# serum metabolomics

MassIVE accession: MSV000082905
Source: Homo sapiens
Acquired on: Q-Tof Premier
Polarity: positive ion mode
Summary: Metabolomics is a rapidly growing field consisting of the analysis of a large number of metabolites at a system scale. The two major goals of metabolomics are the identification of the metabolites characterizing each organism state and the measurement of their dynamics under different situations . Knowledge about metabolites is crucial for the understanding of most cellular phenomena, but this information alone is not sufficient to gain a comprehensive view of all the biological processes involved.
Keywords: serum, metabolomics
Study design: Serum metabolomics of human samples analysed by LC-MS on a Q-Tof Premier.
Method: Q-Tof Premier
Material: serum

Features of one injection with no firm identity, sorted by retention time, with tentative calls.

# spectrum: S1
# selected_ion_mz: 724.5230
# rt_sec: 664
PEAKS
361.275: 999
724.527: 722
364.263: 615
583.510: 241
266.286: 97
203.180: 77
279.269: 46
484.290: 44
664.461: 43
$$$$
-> Tentatively the lipid PE O-36:5 (C41H74NO7P, [M+H]+).
Assigned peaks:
m/z 203.180 C15H23+
m/z 266.286 C18H36N+
m/z 279.269 C19H35O+
m/z 361.275 C23H37O3+
m/z 583.510 C39H67O3+
m/z 724.527 C41H75NO7P+ (precursor)

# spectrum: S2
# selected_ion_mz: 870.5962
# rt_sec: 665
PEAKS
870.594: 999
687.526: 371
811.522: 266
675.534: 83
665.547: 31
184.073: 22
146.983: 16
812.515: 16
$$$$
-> Ion C49H86NNaO8P+, likely [M+Na]+ of C49H86NO8P; structure open. Class: Glycerophospholipids.
Assigned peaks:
m/z 146.983 C2H5NaO4P+
m/z 811.522 C46H77NaO8P+ (C3H9N lost)
m/z 870.594 C49H86NNaO8P+ (precursor)

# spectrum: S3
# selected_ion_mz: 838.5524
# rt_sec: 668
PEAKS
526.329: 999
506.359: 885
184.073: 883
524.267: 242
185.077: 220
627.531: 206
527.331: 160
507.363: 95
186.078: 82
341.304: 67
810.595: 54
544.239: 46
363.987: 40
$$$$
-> Ion formula probably C46H81NO10P+.
Assigned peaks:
m/z 184.073 C5H15NO4P+
m/z 341.304 C21H41O3+
m/z 506.359 C26H53NO6P+
m/z 524.267 C23H43NO10P+

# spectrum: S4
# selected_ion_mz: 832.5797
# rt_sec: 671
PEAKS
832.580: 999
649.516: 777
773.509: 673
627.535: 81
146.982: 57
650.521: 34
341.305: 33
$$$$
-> Ion formula probably C46H84NNaO8P+. Class: Glycerophospholipids.
Assigned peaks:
m/z 146.982 C2H5NaO4P+
m/z 341.305 C21H41O3+
m/z 773.509 C43H75NaO8P+ (C3H9N lost)
m/z 832.580 C46H84NNaO8P+ (precursor)

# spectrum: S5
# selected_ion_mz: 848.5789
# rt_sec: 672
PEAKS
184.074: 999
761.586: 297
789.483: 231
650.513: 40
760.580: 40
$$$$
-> Ion C48H83NO9P+, likely [M+H]+ of C48H82NO9P; structure open.
Assigned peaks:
m/z 184.074 C5H15NO4P+
m/z 761.586 C46H82O6P+ (C2HNO3 lost)

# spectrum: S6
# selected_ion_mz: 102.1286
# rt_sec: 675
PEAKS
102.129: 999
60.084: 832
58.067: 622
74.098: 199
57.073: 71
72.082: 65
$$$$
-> Ion formula C6H16N+; adduct and structure open. Much of the strong signal is not assigned to this ion.

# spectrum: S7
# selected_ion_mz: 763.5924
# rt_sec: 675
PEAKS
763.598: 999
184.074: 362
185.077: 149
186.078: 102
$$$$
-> Ion formula probably C41H84N2O8P+.
Assigned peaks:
m/z 184.074 C5H15NO4P+
m/z 763.598 C41H84N2O8P+ (precursor)

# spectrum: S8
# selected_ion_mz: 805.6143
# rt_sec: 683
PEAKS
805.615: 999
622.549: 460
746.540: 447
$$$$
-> Likely the lipid SM 40:3;O2 (C45H87N2O6P, [M+Na]+).
